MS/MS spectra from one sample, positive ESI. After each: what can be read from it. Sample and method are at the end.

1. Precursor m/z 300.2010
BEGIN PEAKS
Mz 87.044 relInt 100 ann C4H7O2+
Mz 219.123 relInt 29 ann C10H19O5+ (loss of C2H11NO2)
Mz 131.070 relInt 26 ann C6H11O3+
Mz 237.132 relInt 6
Mz 258.132 relInt 6
Mz 180.073 relInt 5
Mz 59.942 relInt 3
Mz 60.036 relInt 3
END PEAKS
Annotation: Tentatively Hexaethylene glycol, OCCOCCOCCOCCOCCOCCO or a related isomer (C12H26O7, [M+NH4]+). (p = 0.61). RT 34 s.
Ranked candidates for C12H26O7 [M+NH4]+: Hexaethylene glycol, OCCOCCOCCOCCOCCOCCO 30%; something else 70%

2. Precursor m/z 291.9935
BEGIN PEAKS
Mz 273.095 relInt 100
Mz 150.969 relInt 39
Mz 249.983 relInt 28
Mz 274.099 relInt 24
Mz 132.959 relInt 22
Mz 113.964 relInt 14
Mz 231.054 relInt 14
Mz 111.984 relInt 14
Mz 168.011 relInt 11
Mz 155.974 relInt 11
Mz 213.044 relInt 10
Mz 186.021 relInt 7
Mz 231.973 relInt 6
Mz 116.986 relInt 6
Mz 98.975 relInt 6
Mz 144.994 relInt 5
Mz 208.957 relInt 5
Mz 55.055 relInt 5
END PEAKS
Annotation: Reads as iron adduct ion (FeC14H8N2O2+). (p = 0.64). RT 38 s.

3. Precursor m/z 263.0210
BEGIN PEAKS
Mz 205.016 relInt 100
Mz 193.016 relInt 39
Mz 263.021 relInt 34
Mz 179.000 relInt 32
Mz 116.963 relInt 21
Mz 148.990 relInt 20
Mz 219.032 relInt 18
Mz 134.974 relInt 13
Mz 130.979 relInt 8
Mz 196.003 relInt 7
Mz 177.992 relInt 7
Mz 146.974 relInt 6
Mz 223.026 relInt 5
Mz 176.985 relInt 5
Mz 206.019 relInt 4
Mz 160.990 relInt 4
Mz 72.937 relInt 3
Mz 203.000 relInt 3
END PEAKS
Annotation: Reads as iron adduct ion (FeC8H15O6+). (p = 0.93). RT 31 s.

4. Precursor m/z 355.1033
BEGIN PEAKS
Mz 261.131 relInt 100 ann C10H22NaO6+ (loss of CH2O3S)
Mz 355.105 relInt 16 ann C11H24NaO9S+ precursor
Mz 291.141 relInt 12 ann C11H24NaO7+ (loss of O2S)
Mz 262.134 relInt 5
END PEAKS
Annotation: C11H24NaO9S+; most likely C11H24O9S as [M+Na]+. No structure assigned. (p = 0.82). RT 31 s.
Ranked candidates for C11H24O9S [M+Na]+: O=S(O)OCOCCOCCOCCOCCOCCO (in silico) 14%; something else 86%

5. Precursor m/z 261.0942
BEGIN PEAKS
Mz 229.069 relInt 100 ann C8H14NaO6+ (loss of CH4O)
Mz 261.095 relInt 69 ann C9H18NaO7+ precursor
Mz 173.079 relInt 8 ann C6H14NaO4+ (loss of C3H4O3)
Mz 230.072 relInt 4
Mz 133.018 relInt 2
END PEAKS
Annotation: C9H18NaO7+; most likely C9H18O7 as [M+Na]+. No structure assigned. (p = 0.81). RT 36 s.

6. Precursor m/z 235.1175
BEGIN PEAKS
Mz 103.039 relInt 100 ann C4H7O3+
Mz 87.044 relInt 65 ann C4H7O2+
Mz 89.060 relInt 51 ann C4H9O2+
Mz 59.050 relInt 15 ann C3H7O+
Mz 133.086 relInt 12
Mz 121.086 relInt 9 ann C5H13O3+
Mz 131.070 relInt 8 ann C6H11O3+
Mz 103.075 relInt 7 ann C5H11O2+
Mz 86.060 relInt 7
Mz 85.029 relInt 4 ann C4H5O2+
Mz 147.065 relInt 4
Mz 210.995 relInt 4
Mz 113.964 relInt 3
Mz 99.044 relInt 3
Mz 77.060 relInt 3
Mz 163.097 relInt 3
Mz 101.023 relInt 3
Mz 73.029 relInt 2
END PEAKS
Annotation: C10H19O6+; most likely C10H18O6 as [M+H]+. No structure assigned. (p = 0.71). RT 40 s.
Ranked candidates: O=C1COCCOCCOCCOCCO1 as [M+H]+ (in silico) 12%; O=C(CO)OCCOCCOCCOCCO as [M+H-H2O]+ 5%; something else 83%

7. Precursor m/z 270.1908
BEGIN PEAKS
Mz 89.060 relInt 100 ann C4H9O2+
Mz 175.097 relInt 94 ann C8H15O4+ (loss of C3H13NO2)
Mz 87.044 relInt 60 ann C4H7O2+
Mz 133.086 relInt 26
Mz 57.034 relInt 22 ann C3H5O+
Mz 75.044 relInt 10 ann C3H7O2+
Mz 151.023 relInt 6
Mz 184.977 relInt 5
END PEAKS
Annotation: Tentative composition C11H28NO6+. (p = 0.61). RT 37 s.

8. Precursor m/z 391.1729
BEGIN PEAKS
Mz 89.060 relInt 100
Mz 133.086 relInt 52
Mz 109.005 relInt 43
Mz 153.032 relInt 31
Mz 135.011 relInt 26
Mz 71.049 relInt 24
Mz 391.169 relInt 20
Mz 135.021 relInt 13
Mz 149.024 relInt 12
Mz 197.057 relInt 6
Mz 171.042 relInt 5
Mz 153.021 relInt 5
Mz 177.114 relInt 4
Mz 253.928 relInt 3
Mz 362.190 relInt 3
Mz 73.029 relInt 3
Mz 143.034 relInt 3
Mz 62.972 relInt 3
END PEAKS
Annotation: By mass alone: 89.060 C4H9O2+, 71.049 C4H7O+. RT 37 s.

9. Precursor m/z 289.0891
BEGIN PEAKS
Mz 289.089 relInt 100 ann C10H18NaO8+ precursor
Mz 245.064 relInt 9 ann C8H14NaO7+ (loss of C2H4O)
Mz 173.079 relInt 6 ann C6H14NaO4+
Mz 231.085 relInt 2 ann C8H16NaO6+ (loss of C2H2O2)
Mz 113.964 relInt 2
Mz 215.090 relInt 2 ann C8H16NaO5+ (loss of C2H2O3)
Mz 201.037 relInt 2 ann C6H10NaO6+ (loss of C4H8O2)
Mz 187.058 relInt 2 ann C6H12NaO5+
Mz 208.943 relInt 2
Mz 216.946 relInt 2
Mz 248.988 relInt 1
Mz 266.999 relInt 1
Mz 247.051 relInt 1
Mz 172.932 relInt 1
Mz 63.006 relInt 1
END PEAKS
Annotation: Tentative composition C10H18NaO8+. A better scan would help confirm this. (p = 0.76). RT 35 s.

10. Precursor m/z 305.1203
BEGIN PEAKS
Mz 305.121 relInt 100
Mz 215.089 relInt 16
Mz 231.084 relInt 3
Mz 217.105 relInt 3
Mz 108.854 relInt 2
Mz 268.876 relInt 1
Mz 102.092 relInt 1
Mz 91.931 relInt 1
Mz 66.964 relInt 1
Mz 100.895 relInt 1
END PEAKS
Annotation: By mass alone: 102.092 C5H12NO+. Candidate ion formulas, none certain: C17H21O3S+ (52% of fragment height); C11H22NaO8+ (52% of fragment height). RT 36 s.

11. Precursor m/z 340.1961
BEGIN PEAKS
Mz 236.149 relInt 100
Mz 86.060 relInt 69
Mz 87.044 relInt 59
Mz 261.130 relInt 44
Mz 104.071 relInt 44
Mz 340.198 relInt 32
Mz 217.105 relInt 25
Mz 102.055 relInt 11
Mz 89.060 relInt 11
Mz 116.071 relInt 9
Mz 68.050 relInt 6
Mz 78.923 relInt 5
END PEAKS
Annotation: By mass alone: 116.071 C5H10NO2+, 104.071 C4H10NO2+, 102.055 C4H8NO2+, 89.060 C4H9O2+, 87.044 C4H7O2+, 86.060 C4H8NO+, 68.050 C4H6N+. Candidate ion formulas, none certain: C14H30NO8+ (76% of fragment height). RT 35 s.

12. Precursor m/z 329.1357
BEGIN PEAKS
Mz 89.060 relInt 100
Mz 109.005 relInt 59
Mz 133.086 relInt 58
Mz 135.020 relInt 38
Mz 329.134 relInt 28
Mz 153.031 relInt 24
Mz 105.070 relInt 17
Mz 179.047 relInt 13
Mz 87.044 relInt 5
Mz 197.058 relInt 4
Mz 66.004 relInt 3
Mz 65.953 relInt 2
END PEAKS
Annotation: By mass alone: 105.070 C8H9+, 89.060 C4H9O2+. Candidate ion formulas, none certain: C12H26O8P+ (94% of fragment height); C17H22NaO5+ (94% of fragment height). RT 39 s.

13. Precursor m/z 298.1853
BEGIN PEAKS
Mz 235.118 relInt 100 ann C10H19O6+ (loss of C2H9NO)
Mz 103.039 relInt 55 ann C4H7O3+
Mz 133.086 relInt 22
Mz 89.060 relInt 19 ann C4H9O2+
Mz 87.044 relInt 17 ann C4H7O2+
Mz 131.071 relInt 11 ann C6H11O3+
Mz 147.066 relInt 7 ann C6H11O4+
Mz 121.086 relInt 7 ann C5H13O3+
Mz 253.128 relInt 6 ann C10H21O7+ (loss of C2H7N)
Mz 238.996 relInt 6
Mz 66.013 relInt 6
Mz 298.189 relInt 5 ann C12H28NO7+ precursor
Mz 104.992 relInt 5
Mz 187.853 relInt 4
Mz 203.889 relInt 4
Mz 107.071 relInt 4 ann C4H11O3+
Mz 136.074 relInt 4
END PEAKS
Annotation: C12H28NO7+; most likely C12H24O7 as [M+NH4]+. No structure assigned. (p = 0.88). RT 39 s.

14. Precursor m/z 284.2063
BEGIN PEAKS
Mz 89.060 relInt 100 ann C4H9O2+
Mz 239.149 relInt 71 ann C10H23O6+ (loss of C2H7N)
Mz 133.086 relInt 55
Mz 177.112 relInt 18
Mz 226.990 relInt 6
Mz 195.123 relInt 5 ann C8H19O5+ (loss of C4H11NO)
Mz 87.045 relInt 5 ann C4H7O2+
Mz 151.097 relInt 5 ann C6H15O4+
Mz 85.113 relInt 4
Mz 109.005 relInt 4
Mz 121.102 relInt 4
Mz 208.855 relInt 3
END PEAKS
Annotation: Tentatively 3,6,9,12,15-Pentaoxaheptadecan-1-ol, CCOCCOCCOCCOCCOCCO (C12H26O6, [M+NH4]+). (p = 0.54). RT 32 s.
Ranked candidates for C12H26O6 [M+NH4]+: 3,6,9,12,15-Pentaoxaheptadecan-1-ol, CCOCCOCCOCCOCCOCCO 54%; something else 46%

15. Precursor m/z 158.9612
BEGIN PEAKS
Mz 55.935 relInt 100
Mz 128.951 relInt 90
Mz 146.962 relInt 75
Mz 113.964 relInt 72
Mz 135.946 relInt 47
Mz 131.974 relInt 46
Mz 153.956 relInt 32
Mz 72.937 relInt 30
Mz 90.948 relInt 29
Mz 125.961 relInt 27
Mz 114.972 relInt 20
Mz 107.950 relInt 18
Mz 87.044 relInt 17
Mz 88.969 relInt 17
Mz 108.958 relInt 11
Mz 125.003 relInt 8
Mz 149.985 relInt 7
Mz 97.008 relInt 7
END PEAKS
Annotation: Reads as inorganic or metal-containing ion. (p = 0.80). RT 40 s.

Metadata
Acquired on: Q Exactive
Run type: blank
Method: C18 RP-UHPLC Q Exactive positive
Data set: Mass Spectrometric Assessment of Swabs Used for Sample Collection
